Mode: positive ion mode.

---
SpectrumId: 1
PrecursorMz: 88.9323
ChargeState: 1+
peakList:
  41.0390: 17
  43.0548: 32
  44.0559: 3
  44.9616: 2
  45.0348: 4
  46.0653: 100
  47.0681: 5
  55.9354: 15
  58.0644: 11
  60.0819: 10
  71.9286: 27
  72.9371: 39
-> Likely iron adduct ion: FeHO2+.

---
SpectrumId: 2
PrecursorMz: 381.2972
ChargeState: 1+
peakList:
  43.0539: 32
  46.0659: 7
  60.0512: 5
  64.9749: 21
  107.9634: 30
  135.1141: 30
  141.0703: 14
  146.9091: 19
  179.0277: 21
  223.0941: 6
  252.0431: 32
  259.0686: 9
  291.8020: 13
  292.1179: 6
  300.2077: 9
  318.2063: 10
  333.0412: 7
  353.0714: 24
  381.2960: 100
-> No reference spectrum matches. No formula scored well. By mass alone: 141.0703 C11H9+, 43.0539 C3H7+.

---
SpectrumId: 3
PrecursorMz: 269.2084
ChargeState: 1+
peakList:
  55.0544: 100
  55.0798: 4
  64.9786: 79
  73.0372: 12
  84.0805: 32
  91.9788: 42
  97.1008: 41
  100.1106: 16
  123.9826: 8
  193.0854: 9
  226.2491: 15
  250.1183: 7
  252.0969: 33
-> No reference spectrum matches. No formula scored well. By mass alone: 55.0544 C4H7+.

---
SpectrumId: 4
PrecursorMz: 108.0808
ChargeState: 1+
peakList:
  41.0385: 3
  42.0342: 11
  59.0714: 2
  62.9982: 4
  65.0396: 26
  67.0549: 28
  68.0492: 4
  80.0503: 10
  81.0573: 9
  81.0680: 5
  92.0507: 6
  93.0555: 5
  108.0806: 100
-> Ion formula probably C7H10N+. The call may need more than this one scan.

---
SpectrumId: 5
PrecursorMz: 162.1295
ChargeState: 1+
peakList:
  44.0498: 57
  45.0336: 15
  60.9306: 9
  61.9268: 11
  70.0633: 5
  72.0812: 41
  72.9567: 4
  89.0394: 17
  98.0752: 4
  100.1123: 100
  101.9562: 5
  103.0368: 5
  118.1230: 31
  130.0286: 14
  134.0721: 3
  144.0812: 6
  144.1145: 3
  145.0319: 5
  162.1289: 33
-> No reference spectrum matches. No formula scored well. By mass alone: 100.1123 C6H14N+, 44.0498 C2H6N+.

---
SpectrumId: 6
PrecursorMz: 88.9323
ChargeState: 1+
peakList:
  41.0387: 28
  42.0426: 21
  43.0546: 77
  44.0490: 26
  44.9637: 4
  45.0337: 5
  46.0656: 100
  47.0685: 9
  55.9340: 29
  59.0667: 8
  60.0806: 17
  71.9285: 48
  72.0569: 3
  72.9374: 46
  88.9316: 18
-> Likely iron adduct ion: FeHO2+.

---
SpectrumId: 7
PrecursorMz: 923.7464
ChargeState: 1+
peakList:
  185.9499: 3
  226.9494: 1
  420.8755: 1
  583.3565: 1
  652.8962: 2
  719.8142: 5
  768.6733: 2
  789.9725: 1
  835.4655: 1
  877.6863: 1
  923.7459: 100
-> Ion formula probably C57H104KO6+.

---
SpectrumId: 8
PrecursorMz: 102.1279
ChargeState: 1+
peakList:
  41.0383: 5  # C3H5+ (C3H11N lost)
  44.0500: 18  # C2H6N+ (C4H10 lost)
  45.0533: 4
  46.0655: 69  # C2H8N+ (C4H8 lost)
  57.0707: 9  # C4H9+ (C2H7N lost)
  58.0656: 100  # C3H8N+ (C3H8 lost)
  72.0807: 15  # C4H10N+ (C2H6 lost)
  73.9383: 5
  74.0963: 68  # C4H12N+ (C2H4 lost)
  102.1275: 64  # C6H16N+ (precursor)
-> [M+H]+ of C6H15N, probably Triethylamine, CCN(CC)CC.
Ranked candidates for C6H15N [M+H]+: Triethylamine, CCN(CC)CC, p=80% | something else, p=20%

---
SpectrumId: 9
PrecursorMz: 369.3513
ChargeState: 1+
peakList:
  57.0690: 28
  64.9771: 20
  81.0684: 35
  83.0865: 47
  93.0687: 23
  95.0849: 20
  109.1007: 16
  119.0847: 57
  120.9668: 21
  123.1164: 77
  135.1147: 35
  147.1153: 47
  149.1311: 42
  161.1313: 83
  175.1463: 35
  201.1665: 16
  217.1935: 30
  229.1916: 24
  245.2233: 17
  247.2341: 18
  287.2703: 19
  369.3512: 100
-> Composition C27H45+; not identified further.

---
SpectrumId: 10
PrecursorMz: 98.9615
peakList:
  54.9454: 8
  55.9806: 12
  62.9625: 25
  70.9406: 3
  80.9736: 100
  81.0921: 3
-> Reads as inorganic or metal-containing ion.

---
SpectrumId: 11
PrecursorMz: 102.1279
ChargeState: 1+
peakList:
  41.0385: 7  # C3H5+ (C3H11N lost)
  44.0498: 12  # C2H6N+ (C4H10 lost)
  45.0344: 6
  46.0285: 3
  46.0656: 44  # C2H8N+ (C4H8 lost)
  57.0706: 6  # C4H9+ (C2H7N lost)
  58.0652: 100  # C3H8N+ (C3H8 lost)
  72.0812: 8  # C4H10N+ (C2H6 lost)
  73.9365: 2
  74.0961: 52  # C4H12N+ (C2H4 lost)
  102.1275: 57  # C6H16N+ (precursor)
-> [M+H]+ of C6H15N, probably Triethylamine, CCN(CC)CC. Likely class: Organonitrogen compounds.
Ranked candidates for C6H15N [M+H]+: Triethylamine, CCN(CC)CC, p=80% | something else, p=20%

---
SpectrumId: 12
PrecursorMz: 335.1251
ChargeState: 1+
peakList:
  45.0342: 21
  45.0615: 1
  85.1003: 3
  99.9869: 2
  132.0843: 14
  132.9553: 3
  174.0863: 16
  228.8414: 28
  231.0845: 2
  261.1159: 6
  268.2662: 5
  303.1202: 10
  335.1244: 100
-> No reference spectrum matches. No formula scored well. By mass alone: 85.1003 C6H13+.

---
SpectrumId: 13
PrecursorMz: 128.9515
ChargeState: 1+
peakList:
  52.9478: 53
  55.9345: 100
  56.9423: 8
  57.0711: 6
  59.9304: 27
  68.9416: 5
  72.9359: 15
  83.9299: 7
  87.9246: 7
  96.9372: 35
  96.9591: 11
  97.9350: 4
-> Reads as inorganic or metal-containing ion.

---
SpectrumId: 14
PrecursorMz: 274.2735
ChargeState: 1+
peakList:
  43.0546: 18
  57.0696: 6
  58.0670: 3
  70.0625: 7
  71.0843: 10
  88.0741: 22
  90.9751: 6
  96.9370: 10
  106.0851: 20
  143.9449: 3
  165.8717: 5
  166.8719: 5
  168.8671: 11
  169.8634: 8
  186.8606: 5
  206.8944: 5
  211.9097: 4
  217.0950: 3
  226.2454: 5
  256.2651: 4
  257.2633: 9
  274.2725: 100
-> Composition C16H36NO2+; not identified further.

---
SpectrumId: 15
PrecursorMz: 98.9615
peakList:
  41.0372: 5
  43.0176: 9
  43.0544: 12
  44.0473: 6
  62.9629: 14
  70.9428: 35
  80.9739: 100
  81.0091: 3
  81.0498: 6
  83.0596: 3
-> Reads as inorganic or metal-containing ion.

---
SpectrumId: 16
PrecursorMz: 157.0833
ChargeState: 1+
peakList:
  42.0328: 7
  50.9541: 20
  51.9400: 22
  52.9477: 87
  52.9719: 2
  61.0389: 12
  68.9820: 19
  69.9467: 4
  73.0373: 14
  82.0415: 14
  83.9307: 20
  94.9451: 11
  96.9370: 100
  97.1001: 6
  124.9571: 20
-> Reads as inorganic or metal-containing ion.

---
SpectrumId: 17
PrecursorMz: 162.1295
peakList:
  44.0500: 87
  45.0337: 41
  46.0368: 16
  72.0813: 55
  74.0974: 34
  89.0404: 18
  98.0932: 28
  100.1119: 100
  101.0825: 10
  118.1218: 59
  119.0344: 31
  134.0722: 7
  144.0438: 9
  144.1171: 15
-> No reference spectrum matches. No formula scored well. By mass alone: 100.1119 C6H14N+, 44.0500 C2H6N+.

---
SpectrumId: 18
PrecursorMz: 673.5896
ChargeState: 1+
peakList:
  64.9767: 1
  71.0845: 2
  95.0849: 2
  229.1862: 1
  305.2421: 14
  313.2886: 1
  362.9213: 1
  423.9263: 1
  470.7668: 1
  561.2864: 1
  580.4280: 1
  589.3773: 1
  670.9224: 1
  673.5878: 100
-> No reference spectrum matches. Ranked ion formulas (unconfirmed): C42H77N2O4+ (37% of fragment height). By mass alone: 95.0849 C7H11+.

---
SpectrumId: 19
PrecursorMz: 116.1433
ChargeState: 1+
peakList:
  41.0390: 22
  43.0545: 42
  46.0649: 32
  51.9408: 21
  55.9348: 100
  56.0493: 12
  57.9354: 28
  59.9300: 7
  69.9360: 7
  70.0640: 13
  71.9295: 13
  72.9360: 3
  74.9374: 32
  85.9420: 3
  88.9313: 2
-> Ion C7H18N+, likely [M+H]+ of C7H17N; structure open. Much of the strong signal is not assigned to this ion.

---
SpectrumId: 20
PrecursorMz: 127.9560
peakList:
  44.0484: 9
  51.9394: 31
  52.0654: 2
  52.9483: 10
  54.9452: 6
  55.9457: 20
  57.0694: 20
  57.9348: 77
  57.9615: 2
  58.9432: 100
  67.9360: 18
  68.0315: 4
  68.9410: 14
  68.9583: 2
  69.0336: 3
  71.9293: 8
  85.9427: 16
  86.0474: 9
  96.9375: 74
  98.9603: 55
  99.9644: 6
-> Reads as inorganic or metal-containing ion.

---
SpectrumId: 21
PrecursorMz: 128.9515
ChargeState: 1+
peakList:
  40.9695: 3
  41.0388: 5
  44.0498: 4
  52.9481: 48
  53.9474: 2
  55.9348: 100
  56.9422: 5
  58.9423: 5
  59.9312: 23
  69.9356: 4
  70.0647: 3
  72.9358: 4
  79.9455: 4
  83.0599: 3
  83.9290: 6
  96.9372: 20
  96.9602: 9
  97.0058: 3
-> Reads as inorganic or metal-containing ion.

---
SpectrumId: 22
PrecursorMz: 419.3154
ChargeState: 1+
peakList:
  57.0704: 68  # C4H9+
  64.9781: 9
  71.0862: 100  # C5H11+
  85.1006: 42  # C6H13+
  90.9751: 8
  101.0583: 2
  109.0977: 7
  127.1468: 4
  149.0230: 87  # C8H5O3+
  214.9332: 2
  237.0763: 7
  239.0774: 5
  294.8336: 12
  297.0638: 3
  319.2220: 3
  324.8459: 5
  357.7987: 9
-> Ion formula probably C26H43O4+. The call may need more than this one scan.

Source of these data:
Sample origin: Homo sapiens
MS platform: 6545 Q-TOF LC/MS
Dataset: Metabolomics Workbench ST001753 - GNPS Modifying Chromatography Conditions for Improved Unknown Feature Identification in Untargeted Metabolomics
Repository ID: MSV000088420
